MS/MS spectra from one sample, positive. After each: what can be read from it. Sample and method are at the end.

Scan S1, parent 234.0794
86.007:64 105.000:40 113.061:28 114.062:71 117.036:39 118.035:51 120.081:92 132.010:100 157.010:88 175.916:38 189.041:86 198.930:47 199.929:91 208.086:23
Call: Tentative composition C9H16NO4S+. This scan alone may not settle the call. Much of the strong signal is not assigned to this ion. Retention time: 5.1 min.

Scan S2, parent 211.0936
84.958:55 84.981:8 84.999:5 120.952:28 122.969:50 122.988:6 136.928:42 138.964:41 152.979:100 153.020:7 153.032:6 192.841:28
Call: Tentative composition C9H16NaO4+. This ion alone may not settle the call. Much of the strong signal is not assigned to this ion. Retention time: 5.2 min.

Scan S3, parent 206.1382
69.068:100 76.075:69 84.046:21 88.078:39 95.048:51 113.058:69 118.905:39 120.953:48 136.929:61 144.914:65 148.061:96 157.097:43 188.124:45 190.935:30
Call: Tentative composition C9H20NO4+. Much of the strong signal is not assigned to this ion. Retention time: 5.2 min.

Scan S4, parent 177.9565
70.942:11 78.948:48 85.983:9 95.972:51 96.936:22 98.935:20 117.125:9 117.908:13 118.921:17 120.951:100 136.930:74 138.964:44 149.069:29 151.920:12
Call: Likely inorganic or metal-containing ion. Retention time: 5.6 min.

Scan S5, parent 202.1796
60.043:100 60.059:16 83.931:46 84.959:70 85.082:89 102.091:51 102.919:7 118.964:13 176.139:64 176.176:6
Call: Tentative composition C11H24NO2+. Much of the strong signal is not assigned to this ion. Retention time: 5.7 min.

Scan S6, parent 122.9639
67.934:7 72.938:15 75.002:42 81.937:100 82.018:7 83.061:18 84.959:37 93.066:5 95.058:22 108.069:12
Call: Likely inorganic or metal-containing ion. This scan alone may not settle the call. Retention time: 5.4 min.

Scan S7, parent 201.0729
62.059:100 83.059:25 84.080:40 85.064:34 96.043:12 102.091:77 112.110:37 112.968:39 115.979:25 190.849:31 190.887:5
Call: By mass alone: 62.059 C2H8NO+. Retention time: 5.6 min.

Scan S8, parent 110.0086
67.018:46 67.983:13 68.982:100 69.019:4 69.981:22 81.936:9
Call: Likely inorganic or metal-containing ion. Retention time: 5.3 min.

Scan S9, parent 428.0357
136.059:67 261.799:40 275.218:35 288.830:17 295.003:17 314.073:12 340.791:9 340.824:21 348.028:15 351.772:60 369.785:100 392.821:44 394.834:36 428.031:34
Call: Likely inorganic or metal-containing ion. Retention time: 5.5 min.

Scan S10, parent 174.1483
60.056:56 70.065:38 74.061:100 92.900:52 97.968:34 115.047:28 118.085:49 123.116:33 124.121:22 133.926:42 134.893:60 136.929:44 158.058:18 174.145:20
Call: Composition C9H20NO2+; not identified further. This scan alone may not settle the call. Much of the strong signal is not assigned to this ion. Retention time: 5.1 min.

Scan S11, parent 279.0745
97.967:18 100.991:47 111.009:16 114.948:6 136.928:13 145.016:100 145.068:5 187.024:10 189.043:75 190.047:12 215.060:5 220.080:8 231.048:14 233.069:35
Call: Likely metal adduct ion. Retention time: 5.3 min.

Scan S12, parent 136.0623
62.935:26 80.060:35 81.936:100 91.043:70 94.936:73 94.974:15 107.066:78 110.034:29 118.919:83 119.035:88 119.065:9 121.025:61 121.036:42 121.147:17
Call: Tentative composition C5H6N5+. This scan alone may not settle the call. Much of the strong signal is not assigned to this ion. Retention time: 5.5 min.

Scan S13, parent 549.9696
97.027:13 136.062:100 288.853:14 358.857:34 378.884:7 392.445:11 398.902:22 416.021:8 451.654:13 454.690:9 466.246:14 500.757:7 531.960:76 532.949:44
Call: Likely inorganic or metal-containing ion. Retention time: 5.4 min.

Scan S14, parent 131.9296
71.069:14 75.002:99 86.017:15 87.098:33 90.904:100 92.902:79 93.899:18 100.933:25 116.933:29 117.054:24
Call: Likely inorganic or metal-containing ion. This scan alone may not settle the call. Retention time: 5.4 min.

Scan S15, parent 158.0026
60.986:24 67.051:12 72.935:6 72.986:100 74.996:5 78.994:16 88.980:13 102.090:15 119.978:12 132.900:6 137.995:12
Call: Likely inorganic or metal-containing ion. This scan alone may not settle the call. Retention time: 5.1 min.

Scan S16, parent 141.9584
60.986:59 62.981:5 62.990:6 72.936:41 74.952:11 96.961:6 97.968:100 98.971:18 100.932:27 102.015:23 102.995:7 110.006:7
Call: Likely inorganic or metal-containing ion. Retention time: 5.4 min.

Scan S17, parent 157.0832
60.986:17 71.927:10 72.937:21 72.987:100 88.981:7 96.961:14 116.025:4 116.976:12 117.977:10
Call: Likely inorganic or metal-containing ion. Retention time: 5.6 min.

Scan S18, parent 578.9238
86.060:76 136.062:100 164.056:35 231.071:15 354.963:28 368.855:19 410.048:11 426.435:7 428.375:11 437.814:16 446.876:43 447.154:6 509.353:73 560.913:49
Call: Losses from the precursor: H2O to 560.913. By mass alone: 86.060 C4H8NO+. Retention time: 5.1 min.

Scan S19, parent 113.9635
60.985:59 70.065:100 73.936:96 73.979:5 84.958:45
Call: Likely inorganic or metal-containing ion. Retention time: 5.1 min.

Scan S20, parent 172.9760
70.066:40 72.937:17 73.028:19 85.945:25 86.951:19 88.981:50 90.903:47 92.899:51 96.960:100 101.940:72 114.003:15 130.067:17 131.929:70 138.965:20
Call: Likely inorganic or metal-containing ion. Retention time: 5.3 min.

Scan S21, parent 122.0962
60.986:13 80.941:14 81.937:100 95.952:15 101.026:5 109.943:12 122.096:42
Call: Tentative composition C8H12N+. This scan alone may not settle the call. Much of the strong signal is not assigned to this ion. Retention time: 5.5 min.

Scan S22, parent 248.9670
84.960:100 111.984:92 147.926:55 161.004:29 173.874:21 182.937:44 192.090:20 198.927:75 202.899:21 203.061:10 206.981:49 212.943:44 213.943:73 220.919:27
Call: Likely inorganic or metal-containing ion. Retention time: 5.5 min.

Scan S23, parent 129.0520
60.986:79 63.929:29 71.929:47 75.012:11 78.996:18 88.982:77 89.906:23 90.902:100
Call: Likely inorganic or metal-containing ion. Retention time: 5.3 min.

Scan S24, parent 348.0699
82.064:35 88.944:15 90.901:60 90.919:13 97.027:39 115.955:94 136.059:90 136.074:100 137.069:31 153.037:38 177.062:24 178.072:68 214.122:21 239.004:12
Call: Tentatively adenosine 5'-monophosphate, Nc1ncnc2c1ncn2C1OC(COP(=O)(O)O)C(O)C1O or a related isomer (C10H14N5O7P, [M+H]+). Likely class: Purine nucleotides. Retention time: 5.7 min.
Peak assignments: 177.062: C4H9N4O4+; 97.027: C3H3N3O+•
Structure candidates for C10H14N5O7P [M+H]+, most likely first: adenosine 5'-monophosphate, Nc1ncnc2c1ncn2C1OC(COP(=O)(O)O)C(O)C1O: 44%; 7-(5-O-phosphono-ribofuranosyl)-7H-purin-2-amine, N=c1nc2ncn(C3OC(COP(=O)(O)O)C(O)C3O)c2c[nH]1: 4%; 2'-Adenylic acid, Nc1ncnc2c1ncn2C1OC(CO)C(O)C1OP(=O)(O)O: 4%; other: 48%

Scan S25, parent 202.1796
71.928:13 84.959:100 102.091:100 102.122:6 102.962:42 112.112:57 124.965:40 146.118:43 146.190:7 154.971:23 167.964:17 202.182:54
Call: Losses from the precursor: C4H8 to 146.118. By mass alone: 146.118 C7H16NO2+, 112.112 C7H14N+. Retention time: 5.1 min.

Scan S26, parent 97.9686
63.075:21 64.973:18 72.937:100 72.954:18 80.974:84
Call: Likely inorganic or metal-containing ion. This scan alone may not settle the call. Retention time: 5.0 min.

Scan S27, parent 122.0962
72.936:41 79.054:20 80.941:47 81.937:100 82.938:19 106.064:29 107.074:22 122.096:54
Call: Likely formula C8H11N ([M+H]+, ion C8H12N+). Much of the strong signal is not assigned to this ion. Retention time: 5.0 min.

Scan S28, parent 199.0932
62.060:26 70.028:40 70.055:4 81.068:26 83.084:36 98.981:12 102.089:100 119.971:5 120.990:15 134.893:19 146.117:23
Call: By mass alone: 62.060 C2H8NO+. Retention time: 5.1 min.

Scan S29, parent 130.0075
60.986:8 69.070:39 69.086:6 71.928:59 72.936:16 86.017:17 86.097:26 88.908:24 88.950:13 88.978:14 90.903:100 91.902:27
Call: Likely inorganic or metal-containing ion. Retention time: 5.3 min.

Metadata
Species: Homo sapiens
Instrument: 6540 Q-TOF LC/MS
Study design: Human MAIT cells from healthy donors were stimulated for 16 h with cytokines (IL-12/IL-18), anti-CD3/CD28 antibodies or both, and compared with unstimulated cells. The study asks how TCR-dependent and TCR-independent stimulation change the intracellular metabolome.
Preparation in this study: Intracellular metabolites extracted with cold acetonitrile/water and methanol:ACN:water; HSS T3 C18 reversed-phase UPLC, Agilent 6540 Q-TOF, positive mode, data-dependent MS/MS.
Treatment: anti-CD3/CD28 antibodies
Material: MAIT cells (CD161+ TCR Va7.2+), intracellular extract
Time: 16 h
Title: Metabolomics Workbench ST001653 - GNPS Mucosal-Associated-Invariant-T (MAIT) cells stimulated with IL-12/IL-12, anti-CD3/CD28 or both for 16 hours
